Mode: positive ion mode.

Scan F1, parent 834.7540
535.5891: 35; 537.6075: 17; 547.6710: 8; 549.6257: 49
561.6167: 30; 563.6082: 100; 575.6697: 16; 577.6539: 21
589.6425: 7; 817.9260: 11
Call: Ion formula probably C52H100NO6+. Eluted at 70.4 min.

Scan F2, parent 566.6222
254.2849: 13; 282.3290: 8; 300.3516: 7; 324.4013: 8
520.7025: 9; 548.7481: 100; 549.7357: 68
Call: Reads as inorganic or metal-containing ion. Eluted at 70.4 min.

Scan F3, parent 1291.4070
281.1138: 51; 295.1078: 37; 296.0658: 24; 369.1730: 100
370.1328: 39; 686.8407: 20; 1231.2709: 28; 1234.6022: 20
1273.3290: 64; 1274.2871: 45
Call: Reads as siloxane background ion. This scan alone may not settle the call. Eluted at 70.5 min.

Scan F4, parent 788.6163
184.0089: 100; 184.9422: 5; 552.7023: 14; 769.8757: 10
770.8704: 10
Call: Ion formula probably C44H87NO8P+. Eluted at 70.5 min.

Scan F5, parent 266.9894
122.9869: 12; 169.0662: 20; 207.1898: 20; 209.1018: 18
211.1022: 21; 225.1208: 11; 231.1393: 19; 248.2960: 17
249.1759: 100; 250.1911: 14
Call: Reads as inorganic or metal-containing ion. This scan alone may not settle the call. Eluted at 70.5 min.

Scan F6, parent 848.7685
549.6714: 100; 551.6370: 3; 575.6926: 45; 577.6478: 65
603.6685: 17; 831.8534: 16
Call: Ion formula probably C53H102NO6+. This scan alone may not settle the call. Eluted at 70.6 min.

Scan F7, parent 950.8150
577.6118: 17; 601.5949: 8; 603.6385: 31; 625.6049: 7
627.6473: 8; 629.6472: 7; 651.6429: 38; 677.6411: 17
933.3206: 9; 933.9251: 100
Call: Ion formula probably C61H108NO6+. Eluted at 70.7 min.

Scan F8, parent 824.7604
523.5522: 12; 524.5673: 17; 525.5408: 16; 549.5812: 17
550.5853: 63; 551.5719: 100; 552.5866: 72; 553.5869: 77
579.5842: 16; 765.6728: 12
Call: Ion formula probably C51H100NO6+. What was isolated is the M+2 isotope of that ion. Eluted at 70.7 min.

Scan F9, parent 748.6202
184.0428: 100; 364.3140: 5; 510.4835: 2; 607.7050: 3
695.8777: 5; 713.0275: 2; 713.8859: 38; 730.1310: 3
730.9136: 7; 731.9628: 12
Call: Ion formula probably C42H87NO7P+. Eluted at 70.8 min.

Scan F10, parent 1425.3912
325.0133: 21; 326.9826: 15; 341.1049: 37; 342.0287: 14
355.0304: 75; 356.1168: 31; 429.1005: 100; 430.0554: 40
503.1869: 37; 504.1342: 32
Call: Reads as siloxane background ion. This scan alone may not settle the call. Eluted at 71.0 min.

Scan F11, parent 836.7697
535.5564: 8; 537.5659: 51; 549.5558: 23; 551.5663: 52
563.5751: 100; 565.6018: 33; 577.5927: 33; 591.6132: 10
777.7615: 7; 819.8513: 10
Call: Composition C52H102NO6+; not identified further. This scan alone may not settle the call. Eluted at 71.0 min.

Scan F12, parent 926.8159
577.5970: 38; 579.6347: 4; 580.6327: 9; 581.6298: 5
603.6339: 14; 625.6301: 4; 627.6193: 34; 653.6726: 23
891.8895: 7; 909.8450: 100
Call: Ion formula probably C59H108NO6+. Eluted at 71.1 min.

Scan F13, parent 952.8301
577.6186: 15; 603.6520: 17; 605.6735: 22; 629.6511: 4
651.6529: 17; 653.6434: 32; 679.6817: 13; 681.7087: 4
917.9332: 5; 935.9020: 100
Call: Composition C61H110NO6+; not identified further. This scan alone may not settle the call. Eluted at 71.3 min.

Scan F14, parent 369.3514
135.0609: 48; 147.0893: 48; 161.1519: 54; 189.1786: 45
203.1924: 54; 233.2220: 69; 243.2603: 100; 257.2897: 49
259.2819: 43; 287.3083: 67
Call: Composition C27H45+; not identified further. This scan alone may not settle the call. Some main peaks are unassigned, so the spectrum may be mixed. Eluted at 71.4 min.

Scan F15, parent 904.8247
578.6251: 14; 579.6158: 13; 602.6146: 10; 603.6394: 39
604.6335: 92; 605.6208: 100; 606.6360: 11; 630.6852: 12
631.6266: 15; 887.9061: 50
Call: Composition C57H108NO6+; not identified further. What was isolated is the M+2 isotope of that ion. Eluted at 71.5 min.

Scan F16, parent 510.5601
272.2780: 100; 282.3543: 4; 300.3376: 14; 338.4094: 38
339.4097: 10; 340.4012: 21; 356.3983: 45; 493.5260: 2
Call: Composition C34H72NO+; not identified further. This scan alone may not settle the call. Some main peaks are unassigned, so the spectrum may be mixed. Eluted at 71.5 min.

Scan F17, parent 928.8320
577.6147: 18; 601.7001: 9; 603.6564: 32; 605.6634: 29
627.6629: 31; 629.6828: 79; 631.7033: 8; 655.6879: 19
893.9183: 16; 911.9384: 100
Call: Ion formula probably C59H110NO6+. This scan alone may not settle the call. Eluted at 71.6 min.

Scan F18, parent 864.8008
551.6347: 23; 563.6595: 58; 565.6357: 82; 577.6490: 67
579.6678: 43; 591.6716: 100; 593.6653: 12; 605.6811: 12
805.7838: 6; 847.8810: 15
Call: Ion formula probably C54H106NO6+. Eluted at 71.7 min.

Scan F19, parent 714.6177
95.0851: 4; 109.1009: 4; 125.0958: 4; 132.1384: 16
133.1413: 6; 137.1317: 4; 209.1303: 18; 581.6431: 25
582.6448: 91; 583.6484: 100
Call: Ion formula probably C49H80NO2+. Some main peaks are unassigned, so the spectrum may be mixed. Eluted at 71.7 min.

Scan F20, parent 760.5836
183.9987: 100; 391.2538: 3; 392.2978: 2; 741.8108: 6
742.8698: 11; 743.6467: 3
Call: Composition C42H83NO8P+; not identified further. This scan alone may not settle the call. Eluted at 71.8 min.

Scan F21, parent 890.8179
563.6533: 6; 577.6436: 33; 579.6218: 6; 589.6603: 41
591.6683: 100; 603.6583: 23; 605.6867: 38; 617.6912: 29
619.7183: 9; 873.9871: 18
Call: Ion formula probably C56H108NO6+. Eluted at 71.8 min.

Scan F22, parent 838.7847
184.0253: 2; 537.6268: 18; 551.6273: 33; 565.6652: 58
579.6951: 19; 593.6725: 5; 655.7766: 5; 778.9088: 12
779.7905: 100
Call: Ion formula probably C52H104NO6+. Eluted at 71.8 min.

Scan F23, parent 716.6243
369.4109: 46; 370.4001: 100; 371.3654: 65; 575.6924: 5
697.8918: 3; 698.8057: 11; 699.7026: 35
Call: Ion formula probably C49H80NO2+. What was isolated is the M+2 isotope of that ion. Eluted at 71.9 min.

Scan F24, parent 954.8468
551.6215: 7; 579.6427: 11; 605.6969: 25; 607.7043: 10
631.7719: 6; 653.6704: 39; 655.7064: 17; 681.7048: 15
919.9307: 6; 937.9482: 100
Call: Ion formula probably C61H112NO6+. Eluted at 71.9 min.

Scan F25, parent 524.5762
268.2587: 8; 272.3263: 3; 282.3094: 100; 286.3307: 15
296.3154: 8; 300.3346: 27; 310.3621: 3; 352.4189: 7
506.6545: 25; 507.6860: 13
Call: Ion formula probably C35H74NO+. Eluted at 72.0 min.

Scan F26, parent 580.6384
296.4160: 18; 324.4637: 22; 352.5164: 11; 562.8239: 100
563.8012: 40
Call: Reads as inorganic or metal-containing ion. This scan alone may not settle the call. Eluted at 72.1 min.

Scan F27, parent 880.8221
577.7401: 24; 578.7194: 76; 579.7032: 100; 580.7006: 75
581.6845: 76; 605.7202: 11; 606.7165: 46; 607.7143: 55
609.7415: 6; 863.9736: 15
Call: Ion formula probably C55H108NO6+. What was isolated is the M+2 isotope of that ion. Eluted at 72.1 min.

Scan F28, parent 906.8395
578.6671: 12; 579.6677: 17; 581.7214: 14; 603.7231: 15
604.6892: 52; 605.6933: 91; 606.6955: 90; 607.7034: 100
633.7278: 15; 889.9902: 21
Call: Composition C57H110NO6+; not identified further. What was isolated is the M+2 isotope of that ion. Eluted at 72.2 min.

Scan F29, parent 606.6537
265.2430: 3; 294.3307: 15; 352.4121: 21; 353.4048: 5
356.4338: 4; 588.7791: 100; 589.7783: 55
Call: Reads as inorganic or metal-containing ion. Eluted at 72.2 min.

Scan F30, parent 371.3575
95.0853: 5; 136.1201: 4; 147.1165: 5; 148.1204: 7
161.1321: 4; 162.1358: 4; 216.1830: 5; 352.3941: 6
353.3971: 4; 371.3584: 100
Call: Fragments with one fitting formula: 161.1321 C12H17+, 147.1165 C11H15+, 95.0853 C7H11+. Eluted at 72.3 min.

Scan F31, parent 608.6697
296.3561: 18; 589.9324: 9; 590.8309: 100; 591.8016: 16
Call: Ion formula probably C41H86NO+. This scan alone may not settle the call. Eluted at 72.4 min.

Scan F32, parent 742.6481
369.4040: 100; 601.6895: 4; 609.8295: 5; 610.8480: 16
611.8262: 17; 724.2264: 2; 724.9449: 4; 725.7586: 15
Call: Ion formula probably C51H84NO2+. This scan alone may not settle the call. Some main peaks are unassigned, so the spectrum may be mixed. Eluted at 72.5 min.

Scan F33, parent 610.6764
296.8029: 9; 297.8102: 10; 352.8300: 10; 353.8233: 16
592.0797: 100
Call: Ion formula probably C41H86NO+. What was isolated is the M+2 isotope of that ion. Eluted at 72.5 min.

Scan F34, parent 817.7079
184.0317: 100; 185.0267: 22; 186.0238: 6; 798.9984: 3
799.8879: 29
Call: Ion formula probably C47H96N2O6P+. What was isolated is the M+2 isotope of that ion. Eluted at 72.5 min.

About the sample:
Organism or sample type: Homo sapiens
Instrument: LTQ Orbitrap Velos
Material: primary lung fibroblasts
Treatment: icMERS-CoV infection
Method: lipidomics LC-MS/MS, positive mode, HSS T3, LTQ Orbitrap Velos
Time: 24 h
Study: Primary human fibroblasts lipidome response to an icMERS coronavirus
